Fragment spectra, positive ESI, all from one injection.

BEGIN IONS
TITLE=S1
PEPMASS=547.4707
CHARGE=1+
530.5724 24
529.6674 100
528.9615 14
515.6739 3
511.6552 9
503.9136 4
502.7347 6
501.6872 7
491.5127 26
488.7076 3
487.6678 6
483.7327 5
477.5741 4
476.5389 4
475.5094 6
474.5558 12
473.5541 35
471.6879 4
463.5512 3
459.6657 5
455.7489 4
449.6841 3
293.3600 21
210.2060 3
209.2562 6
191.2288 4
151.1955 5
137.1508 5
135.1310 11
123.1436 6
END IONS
The ion is C35H63O4+. This scan alone may not settle the call. RT 38.6 min.

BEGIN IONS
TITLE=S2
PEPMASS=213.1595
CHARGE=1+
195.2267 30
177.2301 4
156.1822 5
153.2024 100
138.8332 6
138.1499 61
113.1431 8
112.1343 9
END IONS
The ion is C11H21N2O2+. This scan alone may not settle the call. Some main peaks are unassigned, so the spectrum may be mixed. RT 42.1 min.

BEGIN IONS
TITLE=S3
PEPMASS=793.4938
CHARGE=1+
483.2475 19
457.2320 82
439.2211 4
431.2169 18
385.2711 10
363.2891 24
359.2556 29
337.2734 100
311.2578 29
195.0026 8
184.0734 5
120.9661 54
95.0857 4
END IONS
Tentative composition C42H75NaO10P+. RT 41.7 min.
Peak formulas, by exact mass: 195.0026 C3H9NaO6P+

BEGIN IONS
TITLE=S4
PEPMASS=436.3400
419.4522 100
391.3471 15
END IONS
Tentative composition C26H46NO4+. Some main peaks are unassigned, so the spectrum may be mixed. RT 39.1 min.

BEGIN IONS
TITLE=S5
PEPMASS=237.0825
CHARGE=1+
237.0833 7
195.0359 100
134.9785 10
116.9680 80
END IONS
Likely calcium adduct ion: CaC8H21O3S+. Estimated probability 0.93. RT 43.6 min.

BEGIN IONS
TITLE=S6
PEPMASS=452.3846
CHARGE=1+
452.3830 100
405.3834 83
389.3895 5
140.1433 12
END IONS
By mass alone: 140.1433 C9H18N+. Ranked ion formulas (unconfirmed): C26H50N3O3+ 0.50. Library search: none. RT 37.4 min.

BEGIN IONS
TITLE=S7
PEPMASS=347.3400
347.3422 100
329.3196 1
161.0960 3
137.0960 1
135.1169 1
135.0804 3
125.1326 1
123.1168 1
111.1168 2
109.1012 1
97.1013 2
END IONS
By mass alone: 135.1169 C10H15+, 125.1326 C9H17+, 123.1168 C9H15+, 111.1168 C8H15+, 109.1012 C8H13+, 97.1013 C7H13+. No confident formula. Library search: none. RT 38.3 min.

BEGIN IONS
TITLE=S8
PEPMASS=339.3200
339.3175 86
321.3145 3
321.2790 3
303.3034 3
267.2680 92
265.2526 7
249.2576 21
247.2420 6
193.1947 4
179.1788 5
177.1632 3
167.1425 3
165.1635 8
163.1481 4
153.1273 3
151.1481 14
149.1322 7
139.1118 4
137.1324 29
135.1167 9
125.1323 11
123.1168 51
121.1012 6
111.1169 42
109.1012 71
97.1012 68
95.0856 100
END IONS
By mass alone: 137.1324 C10H17+, 135.1167 C10H15+, 125.1323 C9H17+, 123.1168 C9H15+, 121.1012 C9H13+, 111.1169 C8H15+, 109.1012 C8H13+, 97.1012 C7H13+, 95.0856 C7H11+. No confident formula. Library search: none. RT 42.7 min.

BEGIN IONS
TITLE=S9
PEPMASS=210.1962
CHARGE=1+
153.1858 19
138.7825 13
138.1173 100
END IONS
The ion is C12H24N3+. This scan alone may not settle the call. Some main peaks are unassigned, so the spectrum may be mixed. RT 40.0 min.

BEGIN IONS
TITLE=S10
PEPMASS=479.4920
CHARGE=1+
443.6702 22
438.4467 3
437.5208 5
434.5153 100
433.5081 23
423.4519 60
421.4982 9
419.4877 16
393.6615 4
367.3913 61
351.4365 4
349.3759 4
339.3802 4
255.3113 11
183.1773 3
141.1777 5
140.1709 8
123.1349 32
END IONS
The ion is C31H63N2O+. This scan alone may not settle the call. Some main peaks are unassigned, so the spectrum may be mixed. RT 43.7 min.

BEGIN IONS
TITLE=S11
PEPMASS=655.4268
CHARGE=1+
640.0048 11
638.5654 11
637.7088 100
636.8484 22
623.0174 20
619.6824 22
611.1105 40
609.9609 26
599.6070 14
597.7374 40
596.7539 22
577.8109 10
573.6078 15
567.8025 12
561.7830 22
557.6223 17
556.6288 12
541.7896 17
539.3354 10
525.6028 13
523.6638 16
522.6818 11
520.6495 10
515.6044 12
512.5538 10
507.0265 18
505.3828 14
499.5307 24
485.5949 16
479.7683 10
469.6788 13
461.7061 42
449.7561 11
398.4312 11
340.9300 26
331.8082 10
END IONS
Tentative composition C38H59N2O7+. This ion alone may not settle the call. RT 36.6 min.

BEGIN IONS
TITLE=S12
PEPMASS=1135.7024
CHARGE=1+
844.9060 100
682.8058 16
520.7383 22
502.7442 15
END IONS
Tentative composition C57H103N2O20+. This scan alone may not settle the call. Some main peaks are unassigned, so the spectrum may be mixed. RT 42.5 min.

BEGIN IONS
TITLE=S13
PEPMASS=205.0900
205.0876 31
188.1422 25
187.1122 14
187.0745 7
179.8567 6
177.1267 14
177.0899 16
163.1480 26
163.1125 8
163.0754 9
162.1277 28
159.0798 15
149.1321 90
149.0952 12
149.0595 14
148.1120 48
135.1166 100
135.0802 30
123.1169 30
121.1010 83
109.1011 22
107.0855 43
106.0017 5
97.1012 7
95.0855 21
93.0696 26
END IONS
By mass alone: 123.1169 C9H15+, 109.1011 C8H13+, 97.1012 C7H13+, 95.0855 C7H11+. No confident formula. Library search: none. RT 39.6 min.

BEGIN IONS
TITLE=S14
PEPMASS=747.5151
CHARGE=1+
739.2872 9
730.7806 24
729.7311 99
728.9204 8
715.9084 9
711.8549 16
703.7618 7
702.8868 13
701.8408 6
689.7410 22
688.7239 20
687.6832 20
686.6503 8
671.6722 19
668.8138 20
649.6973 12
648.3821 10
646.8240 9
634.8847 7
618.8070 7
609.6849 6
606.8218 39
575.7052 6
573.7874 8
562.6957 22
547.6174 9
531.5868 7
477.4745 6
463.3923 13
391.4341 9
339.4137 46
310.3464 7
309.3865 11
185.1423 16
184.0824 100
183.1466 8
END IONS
Tentative composition C40H76O10P+. This ion alone may not settle the call. RT 43.5 min.

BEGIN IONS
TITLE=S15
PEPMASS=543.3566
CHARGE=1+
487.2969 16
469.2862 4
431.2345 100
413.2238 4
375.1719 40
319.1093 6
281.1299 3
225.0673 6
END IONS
C33H52O4P+; most likely C33H51O4P as [M+H]+. No structure assigned. Estimated probability 0.90. RT 39.5 min.
Peak formulas, by exact mass: 225.0673 C11H14O3P+; 319.1093 C17H20O4P+; 375.1719 C21H28O4P+; 413.2238 C25H34O3P+; 431.2345 C25H36O4P+; 469.2862 C29H42O3P+; 487.2969 C29H44O4P+
Ranked candidates for C33H51O4P [M+H]+: CCC(C)OP1(=O)Oc2c(cc(C(C)(C)C)cc2C(C)(C)C)Cc2cc(C(C)(C)C)cc(C(C)(C)C)c2O1 14%; none of these 86%

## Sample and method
Species: Homo sapiens
Acquired on: LTQ Orbitrap Velos
Preparation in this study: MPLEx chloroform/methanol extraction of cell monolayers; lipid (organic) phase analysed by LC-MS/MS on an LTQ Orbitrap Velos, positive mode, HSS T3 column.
Sample: material: primary human airway epithelial cells; method: lipidomics LC-MS/MS positive mode, HSS T3 column, LTQ Orbitrap Velos; time: 12 h; treatment: mock infection
Project: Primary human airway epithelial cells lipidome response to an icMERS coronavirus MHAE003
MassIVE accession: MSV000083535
